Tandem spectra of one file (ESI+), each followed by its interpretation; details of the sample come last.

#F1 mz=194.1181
194.1181	999	C11H16NO2+ precursor
89.0599	587
138.0553	536	C7H8NO2+
135.0444	449	C8H7O2+
135.1171	253	C10H15+
130.0172	252
109.9590	223
113.9641	176
148.1128	175	C10H14N+
133.1017	143	C10H13+
172.9782	142
133.0862	133
149.9619	132
131.9514	124
Ion C11H16NO2+, likely [M+H]+ of C11H15NO2; structure open. (p = 0.86). RT 4.2 min.
Structure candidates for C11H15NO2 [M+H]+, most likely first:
- Butyl 4-aminobenzoate, CCCCOC(=O)c1ccc(N)cc1 (6%)
- 2-methylpropyl 6-methylpyridine-3-carboxylate, Cc1ccc(C(=O)OCC(C)C)cn1 (3%)
- 4-(Butylamino)benzoic acid, CCCCNc1ccc(C(=O)O)cc1 (3%)
- not listed (88%)

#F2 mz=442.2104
442.2104	999	C25H29N3NaO3+ precursor
202.0844	632	C10H13NNaO2+
317.1263	624	C18H18N2NaO2+
313.1524	320	C16H22N2NaO3+
325.1525	280	C17H22N2NaO3+
188.0687	278	C9H11NNaO2+
189.0770	161	C9H12NNaO2+•
146.0580	116	C7H9NNaO+
318.1297	109
95.0857	107	C7H11+
81.0701	101	C6H9+
130.0655	97	C9H8N+
147.0658	91
133.1016	67	C10H13+
Ion C25H29N3NaO3+, likely [M+Na]+ of C25H29N3O3; structure open. (p = 0.75). RT 4.2 min.

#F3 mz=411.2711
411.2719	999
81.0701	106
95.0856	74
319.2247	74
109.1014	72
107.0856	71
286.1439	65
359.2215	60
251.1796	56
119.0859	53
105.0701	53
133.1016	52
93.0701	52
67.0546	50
By mass alone: 133.1016 C10H13+, 119.0859 C9H11+, 109.1014 C8H13+, 107.0856 C8H11+, 105.0701 C8H9+, 95.0856 C7H11+, 93.0701 C7H9+, 81.0701 C6H9+, 67.0546 C5H7+. No formula scored well. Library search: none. RT 4.2 min.

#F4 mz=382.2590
382.2589	999	C21H36NO5+ precursor
95.0857	638	C7H11+
165.0913	463	C10H13O2+
81.0701	405	C6H9+
162.1127	308	C7H16NO3+
60.0813	263	C3H10N+
85.0286	220	C4H5O2+
67.0546	203	C5H7+
109.1015	178	C8H13+
72.0811	175	C4H10N+
132.0118	174
119.0858	158	C9H11+
69.0703	133	C5H9+
336.1999	129
Ion C21H36NO5+, likely [M+H]+ of C21H35NO5; structure open. Class: Fatty Acyls. (p = 0.73). RT 4.2 min.

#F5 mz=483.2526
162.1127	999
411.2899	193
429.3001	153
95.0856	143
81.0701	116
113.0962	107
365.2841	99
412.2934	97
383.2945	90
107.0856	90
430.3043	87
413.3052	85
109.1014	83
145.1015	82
By mass alone: 162.1127 C7H16NO3+, 145.1015 C11H13+, 113.0962 C7H13O+, 109.1014 C8H13+, 107.0856 C8H11+, 95.0856 C7H11+, 81.0701 C6H9+. No formula scored well. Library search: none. RT 4.2 min.

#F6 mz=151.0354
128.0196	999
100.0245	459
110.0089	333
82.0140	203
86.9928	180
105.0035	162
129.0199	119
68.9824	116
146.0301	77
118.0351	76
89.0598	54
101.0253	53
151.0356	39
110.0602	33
Reads as magnesium adduct ion (MgC5H7N2O2+). (p = 0.79). RT 4.2 min.

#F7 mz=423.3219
130.0655	999	C9H8N+
168.1021	480	C9H14NO2+
180.1022	274	C10H14NO2+
131.0688	207
293.1861	162	C16H25N2O3+
169.1054	104
294.1896	69
108.0809	69	C7H10N+
181.1056	64
150.0916	46	C9H12NO+
126.0917	31
275.1755	30
Ion C24H43N2O4+, likely [M+H]+ of C24H42N2O4; structure open. A better scan would help confirm this. (p = 0.80). RT 4.2 min.

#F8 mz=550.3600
95.0856	999	C7H11+
81.0701	997	C6H9+
279.2320	881	C18H31O2+
69.0339	703	C4H5O+
67.0546	611	C5H7+
93.0547	393	C3H9O3+
109.1014	358	C8H13+
123.1171	271	C9H15+
137.1329	259	C10H17+
163.0602	232	C6H11O5+
155.0704	224	C8H11O3+
145.0499	206	C6H9O4+
280.2356	173
85.0286	168	C4H5O2+
Tentative composition C27H52NO10+. Another ion of the same compound would help confirm this. (p = 0.56). RT 4.2 min.

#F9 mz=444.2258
202.0845	999	C10H13NNaO2+
444.2259	746	C25H31N3NaO3+ precursor
315.1682	384	C16H24N2NaO3+
148.0736	340	C7H11NNaO+
327.1681	210	C17H24N2NaO3+
130.0656	198	C9H8N+
322.1286	156	C17H19N2NaO3+•
203.0879	111
321.1211	88	C17H18N2NaO3+
81.0701	82	C6H9+
316.1714	62
95.0857	62	C7H11+
133.1016	50	C10H13+
319.1420	47	C18H20N2NaO2+
Tentative composition C25H31N3NaO3+. A better scan would help confirm this. (p = 0.85). RT 4.3 min.

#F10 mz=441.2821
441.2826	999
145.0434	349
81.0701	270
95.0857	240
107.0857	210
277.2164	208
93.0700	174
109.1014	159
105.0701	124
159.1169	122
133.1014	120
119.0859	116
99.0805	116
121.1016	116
By mass alone: 159.1169 C12H15+, 133.1014 C10H13+, 121.1016 C9H13+, 119.0859 C9H11+, 109.1014 C8H13+, 107.0857 C8H11+, 105.0701 C8H9+, 99.0805 C6H11O+, 95.0857 C7H11+, 93.0700 C7H9+, 81.0701 C6H9+. No formula scored well. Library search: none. RT 4.3 min.

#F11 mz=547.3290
180.1022	999	C10H14NO2+
257.1651	241	C16H21N2O+
303.1706	240	C17H23N2O3+
134.0968	156	C9H12N+
124.0760	99	C7H10NO+
181.1056	82
304.1740	45
162.1127	31
297.1600	29
258.1685	25
422.2438	22
Tentative composition C32H43N4O4+. (p = 0.58). RT 4.3 min.

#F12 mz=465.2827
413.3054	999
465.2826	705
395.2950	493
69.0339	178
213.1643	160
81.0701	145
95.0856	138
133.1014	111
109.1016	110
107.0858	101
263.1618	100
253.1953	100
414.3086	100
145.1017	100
By mass alone: 145.1017 C11H13+, 133.1014 C10H13+, 109.1016 C8H13+, 107.0858 C8H11+, 95.0856 C7H11+, 81.0701 C6H9+, 69.0339 C4H5O+. No formula scored well. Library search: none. RT 4.3 min.

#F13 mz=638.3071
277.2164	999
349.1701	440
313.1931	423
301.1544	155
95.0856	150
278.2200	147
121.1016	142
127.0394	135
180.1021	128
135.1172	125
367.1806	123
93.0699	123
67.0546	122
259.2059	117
By mass alone: 135.1172 C10H15+, 127.0394 C6H7O3+, 121.1016 C9H13+, 95.0856 C7H11+, 93.0699 C7H9+, 67.0546 C5H7+. No formula scored well. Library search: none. RT 4.3 min.

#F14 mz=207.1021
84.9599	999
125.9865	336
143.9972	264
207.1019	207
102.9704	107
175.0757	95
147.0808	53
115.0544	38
Reads as calcium adduct ion (CaC6H19N2O3+). (p = 0.75). RT 4.3 min.

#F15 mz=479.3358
123.0556	999
81.0701	477	C6H9+
95.0856	342	C7H11+
69.0703	311	C5H9+
133.1015	274	C10H13+
85.0649	223	C5H9O+
147.1173	220	C11H15+
93.0699	206	C7H9+
119.0857	203	C9H11+
67.0546	188	C5H7+
121.1015	185	C9H13+
107.0857	176	C8H11+
159.1172	174	C12H15+
145.1015	168	C11H13+
Tentative composition C28H47O6+. A better scan would help confirm this. (p = 0.71). RT 4.3 min.

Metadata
Sample origin: Homo sapiens
MS platform: Q Exactive
Study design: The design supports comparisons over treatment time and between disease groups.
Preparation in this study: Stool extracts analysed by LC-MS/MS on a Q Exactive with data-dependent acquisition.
Clinical group: inflammatory bowel disease
Material: feces
Time: week 3
Title: Untargeted Metabolomics Samples UCSD
MassIVE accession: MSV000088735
